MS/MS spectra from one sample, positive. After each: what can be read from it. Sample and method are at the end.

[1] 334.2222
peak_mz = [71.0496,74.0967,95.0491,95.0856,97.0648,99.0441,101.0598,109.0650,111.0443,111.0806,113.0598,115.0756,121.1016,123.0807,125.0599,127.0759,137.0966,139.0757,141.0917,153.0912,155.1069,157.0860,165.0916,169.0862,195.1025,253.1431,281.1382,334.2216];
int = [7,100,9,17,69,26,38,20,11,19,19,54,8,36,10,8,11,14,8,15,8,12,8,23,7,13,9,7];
ann = ["C4H7O+","","C6H7O+","C7H11+","C6H9O+","C5H7O2+","C5H9O2+","C7H9O+","C6H7O2+","C7H11O+","C6H9O2+","C6H11O2+","","","C7H9O2+","C7H11O2+","C9H13O+","C8H11O2+","C8H13O2+","C9H13O2+","C9H15O2+","C8H13O3+","C10H13O2+","C9H13O3+","","C14H21O4+ (C2H11NO2 lost)","","precursor"]
Interpretation: Best ion formula, uncertain: C16H32NO6+. (p = 0.80). RT = 2.5 min

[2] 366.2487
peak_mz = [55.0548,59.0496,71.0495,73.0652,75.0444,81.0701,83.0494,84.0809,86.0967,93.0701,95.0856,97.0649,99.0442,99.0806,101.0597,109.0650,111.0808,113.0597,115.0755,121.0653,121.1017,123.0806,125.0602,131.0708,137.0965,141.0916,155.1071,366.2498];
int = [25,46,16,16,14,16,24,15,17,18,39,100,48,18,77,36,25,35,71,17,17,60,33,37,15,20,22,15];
ann = ["C4H7+","C3H7O+","C4H7O+","C4H9O+","C3H7O2+","C6H9+","C5H7O+","","","C7H9+","C7H11+","C6H9O+","C5H7O2+","C6H11O+","C5H9O2+","C7H9O+","C7H11O+","C6H9O2+","C6H11O2+","C8H9O+","","","C7H9O2+","C6H11O3+","C9H13O+","C8H13O2+","C9H15O2+","precursor"]
Interpretation: C17H36NO7+; most likely C17H32O7 as [M+NH4]+. No structure assigned. (p = 0.89). RT = 2.5 min

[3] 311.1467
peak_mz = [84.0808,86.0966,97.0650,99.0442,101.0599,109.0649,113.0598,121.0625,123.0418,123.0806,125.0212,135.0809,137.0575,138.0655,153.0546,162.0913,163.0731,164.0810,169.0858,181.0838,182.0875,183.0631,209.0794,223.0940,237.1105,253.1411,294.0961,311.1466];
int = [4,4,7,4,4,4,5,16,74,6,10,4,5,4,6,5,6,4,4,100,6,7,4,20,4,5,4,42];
ann = ["","","C6H9O+","","C5H9O2+","","C6H9O2+","C6H10NaO+","C5H8NaO2+","","C4H6NaO3+","","C6H10NaO2+","","C8H9O3+","","C8H12NaO2+","","","C8H14NaO3+","","C7H12NaO4+","C9H14NaO4+","C10H16NaO4+ (C4H8O2 lost)","","C12H22NaO4+ (C2H2O2 lost)","","precursor"]
Interpretation: Best ion formula, uncertain: C14H24NaO6+. (p = 0.53). RT = 2.5 min

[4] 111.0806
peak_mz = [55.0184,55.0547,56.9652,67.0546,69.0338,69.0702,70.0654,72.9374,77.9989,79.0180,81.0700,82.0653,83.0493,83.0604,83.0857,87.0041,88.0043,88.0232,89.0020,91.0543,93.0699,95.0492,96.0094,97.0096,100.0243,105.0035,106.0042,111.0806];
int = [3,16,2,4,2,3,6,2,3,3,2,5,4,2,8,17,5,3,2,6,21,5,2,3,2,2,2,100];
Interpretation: Precursor loses H2O to 93.0699, CO to 83.0857, C2H4 to 83.0493, C2H2O to 69.0702. By mass alone: 93.0699 C7H9+, 83.0857 C6H11+, 83.0604 C4H7N2+, 83.0493 C5H7O+, 82.0653 C5H8N+, 81.0700 C6H9+, 70.0654 C4H8N+, 69.0702 C5H9+, 69.0338 C4H5O+, 67.0546 C5H7+, 55.0547 C4H7+, 55.0184 C3H3O+. Commonly read as 70.0654 (proline immonium), though other structures fit. Formula: undetermined. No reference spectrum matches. RT = 2.5 min

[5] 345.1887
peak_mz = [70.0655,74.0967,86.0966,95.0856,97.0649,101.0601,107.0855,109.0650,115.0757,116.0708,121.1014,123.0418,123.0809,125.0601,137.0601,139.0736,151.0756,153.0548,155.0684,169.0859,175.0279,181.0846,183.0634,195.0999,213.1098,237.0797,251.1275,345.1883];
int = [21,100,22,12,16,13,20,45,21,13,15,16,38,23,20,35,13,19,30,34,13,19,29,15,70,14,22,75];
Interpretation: By mass alone: 125.0601 C7H9O2+, 116.0708 C5H10NO2+, 115.0757 C6H11O2+, 109.0650 C7H9O+, 107.0855 C8H11+, 101.0601 C5H9O2+, 95.0856 C7H11+, 86.0966 C5H12N+, 74.0967 C4H12N+, 70.0655 C4H8N+. Commonly read as 86.0966 (leucine or isoleucine immonium), 70.0655 (proline immonium), though other structures fit. Formula: undetermined. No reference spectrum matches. RT = 2.5 min

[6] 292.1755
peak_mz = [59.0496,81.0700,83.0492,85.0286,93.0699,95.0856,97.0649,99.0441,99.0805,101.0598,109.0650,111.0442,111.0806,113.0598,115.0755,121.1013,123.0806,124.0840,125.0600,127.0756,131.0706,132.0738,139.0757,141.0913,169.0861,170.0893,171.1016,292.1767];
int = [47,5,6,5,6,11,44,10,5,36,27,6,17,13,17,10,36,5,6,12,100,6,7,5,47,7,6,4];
ann = ["C3H7O+","C6H9+","C5H7O+","C4H5O2+","C7H9+","C7H11+","C6H9O+","C5H7O2+","C6H11O+","C5H9O2+","C7H9O+","C6H7O2+","C7H11O+","C6H9O2+","C6H11O2+","","","","C7H9O2+","C7H11O2+","C6H11O3+","","C8H11O2+","C8H13O2+","","","C9H15O3+","precursor"]
Interpretation: C13H26NO6+; most likely C13H22O6 as [M+NH4]+. No structure assigned. (p = 0.80). RT = 2.5 min

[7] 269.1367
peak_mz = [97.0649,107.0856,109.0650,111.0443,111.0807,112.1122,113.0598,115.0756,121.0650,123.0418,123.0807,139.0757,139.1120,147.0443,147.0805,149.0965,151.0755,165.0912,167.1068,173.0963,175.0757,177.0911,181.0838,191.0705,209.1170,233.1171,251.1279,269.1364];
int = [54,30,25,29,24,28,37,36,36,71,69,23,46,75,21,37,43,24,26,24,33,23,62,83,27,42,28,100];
ann = ["C6H9O+","C8H11+","C7H9O+","C6H7O2+","C7H11O+","","C6H9O2+","C6H11O2+","C8H9O+","C5H8NaO2+","","C8H11O2+","C9H15O+","","C10H11O+","C10H13O+","C9H11O2+","C10H13O2+","C10H15O2+","C12H13O+ (H9NaO4 lost)","","C11H13O2+ (CH9NaO3 lost)","C8H14NaO3+ (C4H8O2 lost)","","C12H17O3+ (H5NaO2 lost)","","","precursor"]
Interpretation: C12H22NaO5+; most likely C12H22O5 as [M+Na]+. No structure assigned. This ion alone may not settle the call. (p = 0.88). RT = 2.5 min

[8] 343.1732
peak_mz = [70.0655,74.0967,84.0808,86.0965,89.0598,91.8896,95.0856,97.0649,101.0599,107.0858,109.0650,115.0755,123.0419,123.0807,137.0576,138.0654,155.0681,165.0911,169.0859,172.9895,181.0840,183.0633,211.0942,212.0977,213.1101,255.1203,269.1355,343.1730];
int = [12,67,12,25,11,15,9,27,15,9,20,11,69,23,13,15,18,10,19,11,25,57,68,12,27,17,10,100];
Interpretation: By mass alone: 109.0650 C7H9O+, 107.0858 C8H11+, 95.0856 C7H11+, 89.0598 C4H9O2+, 86.0965 C5H12N+, 84.0808 C5H10N+, 74.0967 C4H12N+, 70.0655 C4H8N+. Commonly read as 89.0598 (polyethylene glycol unit), 86.0965 (leucine or isoleucine immonium), 84.0808 (lysine or pipecolate immonium), though other structures fit. Formula: undetermined. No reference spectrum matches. RT = 2.5 min

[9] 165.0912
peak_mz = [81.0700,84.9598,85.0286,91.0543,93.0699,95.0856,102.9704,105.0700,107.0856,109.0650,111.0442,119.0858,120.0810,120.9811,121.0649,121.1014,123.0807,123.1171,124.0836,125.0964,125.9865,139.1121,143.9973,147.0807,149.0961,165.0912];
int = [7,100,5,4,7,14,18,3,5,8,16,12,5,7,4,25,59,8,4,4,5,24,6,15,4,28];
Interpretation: Composition C10H13O2+; not identified further. RT = 2.6 min

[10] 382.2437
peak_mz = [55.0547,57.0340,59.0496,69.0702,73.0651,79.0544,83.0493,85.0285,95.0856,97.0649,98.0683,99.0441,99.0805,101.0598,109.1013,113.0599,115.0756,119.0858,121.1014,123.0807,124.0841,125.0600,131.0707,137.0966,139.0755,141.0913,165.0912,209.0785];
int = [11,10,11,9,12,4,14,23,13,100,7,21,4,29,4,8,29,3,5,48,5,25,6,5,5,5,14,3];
ann = ["C4H7+","C3H5O+","C3H7O+","C5H9+","C4H9O+","C6H7+","C5H7O+","C4H5O2+","C7H11+","C6H9O+","","C5H7O2+","","C5H9O2+","","C6H9O2+","C6H11O2+","","","","","C7H9O2+","C6H11O3+","C9H13O+","C8H11O2+","C8H13O2+","C10H13O2+",""]
Interpretation: C17H36NO8+; most likely C17H32O8 as [M+NH4]+. No structure assigned. (p = 0.80). RT = 2.6 min

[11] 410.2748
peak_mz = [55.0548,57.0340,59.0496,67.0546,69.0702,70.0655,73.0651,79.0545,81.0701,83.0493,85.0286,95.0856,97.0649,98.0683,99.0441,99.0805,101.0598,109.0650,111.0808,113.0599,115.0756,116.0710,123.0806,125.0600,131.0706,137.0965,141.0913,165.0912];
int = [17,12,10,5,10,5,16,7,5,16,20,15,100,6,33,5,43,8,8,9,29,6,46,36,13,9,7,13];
ann = ["C4H7+","C3H5O+","C3H7O+","C5H7+","C5H9+","","C4H9O+","C6H7+","C6H9+","C5H7O+","C4H5O2+","C7H11+","C6H9O+","","C5H7O2+","C6H11O+","C5H9O2+","C7H9O+","C7H11O+","C6H9O2+","C6H11O2+","","","C7H9O2+","C6H11O3+","C9H13O+","C8H13O2+","C10H13O2+"]
Interpretation: C19H40NO8+; most likely C19H36O8 as [M+NH4]+. No structure assigned. (p = 0.81). RT = 2.6 min

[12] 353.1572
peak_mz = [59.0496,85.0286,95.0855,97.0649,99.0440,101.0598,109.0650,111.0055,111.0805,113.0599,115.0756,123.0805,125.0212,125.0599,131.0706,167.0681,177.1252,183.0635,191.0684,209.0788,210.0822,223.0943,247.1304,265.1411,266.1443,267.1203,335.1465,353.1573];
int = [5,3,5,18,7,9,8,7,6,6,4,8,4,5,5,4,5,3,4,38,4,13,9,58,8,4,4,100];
ann = ["C3H7O+","C4H5O2+","C7H11+","C6H9O+","C5H7O2+","C5H9O2+","C7H9O+","C3H4NaO3+","C7H11O+","C6H9O2+","C6H11O2+","","C4H6NaO3+","C7H9O2+","C6H11O3+","C7H12NaO3+","C10H18NaO+","C7H12NaO4+","C9H12NaO3+","C9H14NaO4+","","C10H16NaO4+","C13H20NaO3+","C13H22NaO4+ (C3H4O3 lost)","","C12H20NaO5+ (C4H6O2 lost)","C16H24NaO6+ (H2O lost)","precursor"]
Interpretation: Best ion formula, uncertain: C16H26NaO7+. (p = 0.56). RT = 2.6 min

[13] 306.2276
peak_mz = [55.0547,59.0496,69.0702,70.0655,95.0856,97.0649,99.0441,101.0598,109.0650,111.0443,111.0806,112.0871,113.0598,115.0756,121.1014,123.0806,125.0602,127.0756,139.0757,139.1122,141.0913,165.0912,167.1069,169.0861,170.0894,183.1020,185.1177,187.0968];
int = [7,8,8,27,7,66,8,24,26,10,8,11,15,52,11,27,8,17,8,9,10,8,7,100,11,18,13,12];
ann = ["C4H7+","C3H7O+","C5H9+","","C7H11+","C6H9O+","C5H7O2+","C5H9O2+","C7H9O+","C6H7O2+","C7H11O+","","C6H9O2+","C6H11O2+","","","C7H9O2+","C7H11O2+","C8H11O2+","C9H15O+","C8H13O2+","C10H13O2+","C10H15O2+","","","","",""]
Interpretation: Best ion formula, uncertain: C15H32NO5+. This ion alone may not settle the call. (p = 0.58). RT = 2.6 min

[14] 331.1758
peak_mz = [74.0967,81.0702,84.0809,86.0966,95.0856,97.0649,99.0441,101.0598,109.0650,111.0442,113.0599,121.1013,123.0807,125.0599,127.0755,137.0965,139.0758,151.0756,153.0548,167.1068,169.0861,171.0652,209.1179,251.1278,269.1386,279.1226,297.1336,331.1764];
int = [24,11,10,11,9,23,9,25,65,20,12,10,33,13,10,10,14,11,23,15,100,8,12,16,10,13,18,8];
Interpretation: By mass alone: 137.0965 C9H13O+, 109.0650 C7H9O+, 95.0856 C7H11+, 86.0966 C5H12N+, 84.0809 C5H10N+, 81.0702 C6H9+, 74.0967 C4H12N+. Formula: undetermined. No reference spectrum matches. RT = 2.6 min

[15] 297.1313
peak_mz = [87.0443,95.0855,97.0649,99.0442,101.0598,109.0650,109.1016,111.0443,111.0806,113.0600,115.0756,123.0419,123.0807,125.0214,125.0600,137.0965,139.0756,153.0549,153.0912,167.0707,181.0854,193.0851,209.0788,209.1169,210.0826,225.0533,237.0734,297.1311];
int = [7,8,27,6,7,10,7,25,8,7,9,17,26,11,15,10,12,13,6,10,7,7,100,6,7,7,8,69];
ann = ["C4H7O2+","C7H11+","C6H9O+","C5H7O2+","C5H9O2+","C7H9O+","C8H13+","C6H7O2+","C7H11O+","C6H9O2+","C6H11O2+","C5H8NaO2+","","C4H6NaO3+","C7H9O2+","C9H13O+","C8H11O2+","C8H9O3+","C9H13O2+","C9H11O3+","C10H13O3+","C11H13O3+","C9H14NaO4+ (C4H8O2 lost)","C12H17O3+ (CH5NaO3 lost)","","","C10H14NaO5+ (C3H8O lost)","precursor"]
Interpretation: C13H22NaO6+; most likely C13H22O6 as [M+Na]+. No structure assigned. This scan alone may not settle the call. (p = 0.81). RT = 2.6 min

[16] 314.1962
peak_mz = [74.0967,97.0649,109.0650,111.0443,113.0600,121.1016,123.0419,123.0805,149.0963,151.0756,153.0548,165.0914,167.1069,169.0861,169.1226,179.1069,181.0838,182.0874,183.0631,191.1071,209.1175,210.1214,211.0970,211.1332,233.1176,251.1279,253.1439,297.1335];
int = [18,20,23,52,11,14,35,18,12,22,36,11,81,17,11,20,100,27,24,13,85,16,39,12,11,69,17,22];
ann = ["","C6H9O+","C7H9O+","C6H7O2+","C6H9O2+","","","","C10H13O+","C9H11O2+","C8H9O3+","C10H13O2+","C10H15O2+","C9H13O3+","C10H17O2+","C11H15O2+","","","","","C12H17O3+","","C11H15O4+","C12H19O3+","C14H17O3+ (C2H11NO2 lost)","C14H19O4+ (C2H9NO lost)","C14H21O4+ (C2H7NO lost)",""]
Interpretation: Best ion formula, uncertain: C16H28NO5+. This scan alone may not settle the call. (p = 0.74). RT = 2.6 min

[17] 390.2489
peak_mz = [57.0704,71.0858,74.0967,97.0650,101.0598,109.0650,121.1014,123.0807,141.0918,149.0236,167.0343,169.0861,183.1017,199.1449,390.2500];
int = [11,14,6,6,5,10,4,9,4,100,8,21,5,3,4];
ann = ["C4H9+","C5H11+","","C6H9O+","C5H9O2+","C7H9O+","","","","C8H5O3+","C8H7O4+","C9H13O3+","C10H15O3+","","precursor"]
Interpretation: Best ion formula, uncertain: C19H36NO7+. This scan alone may not settle the call. (p = 0.80). RT = 2.6 min

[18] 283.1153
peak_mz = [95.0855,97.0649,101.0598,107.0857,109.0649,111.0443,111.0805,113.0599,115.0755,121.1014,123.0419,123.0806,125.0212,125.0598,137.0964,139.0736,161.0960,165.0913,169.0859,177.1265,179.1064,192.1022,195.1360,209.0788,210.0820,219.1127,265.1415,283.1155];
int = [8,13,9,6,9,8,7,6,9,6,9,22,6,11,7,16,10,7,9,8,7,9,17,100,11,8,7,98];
ann = ["C7H11+","C6H9O+","C5H9O2+","C8H11+","C7H9O+","C6H7O2+","C7H11O+","C6H9O2+","C6H11O2+","","C5H8NaO2+","","C4H6NaO3+","C7H9O2+","C9H13O+","C6H12NaO2+","C11H13O+","C10H13O2+","C9H13O3+","","C11H15O2+","","C10H20NaO2+ (C2O4 lost)","C9H14NaO4+ (C3H6O2 lost)","","","","precursor"]
Interpretation: C12H20NaO6+; most likely C12H20O6 as [M+Na]+. No structure assigned. (p = 0.88). RT = 2.6 min

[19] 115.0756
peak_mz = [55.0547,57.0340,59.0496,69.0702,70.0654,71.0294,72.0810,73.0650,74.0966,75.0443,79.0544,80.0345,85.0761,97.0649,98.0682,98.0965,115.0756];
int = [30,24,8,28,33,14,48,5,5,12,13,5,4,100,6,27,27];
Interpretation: Precursor loses H2O to 97.0649, 2 H2O to 79.0544, CH2O2 to 69.0702, C2H4O2 to 55.0547. By mass alone: 75.0443 C3H7O2+, 73.0650 C4H9O+, 70.0654 C4H8N+, 69.0702 C5H9+, 59.0496 C3H7O+, 57.0340 C3H5O+, 55.0547 C4H7+. Commonly read as 70.0654 (proline immonium), though other structures fit. Formula: undetermined. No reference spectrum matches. RT = 2.6 min

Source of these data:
Organism: Mus musculus
Mass spectrometer: Q Exactive
Treatment: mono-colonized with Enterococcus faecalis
Material: feces
Data set: Mono-Colonized GF Reporter Mice
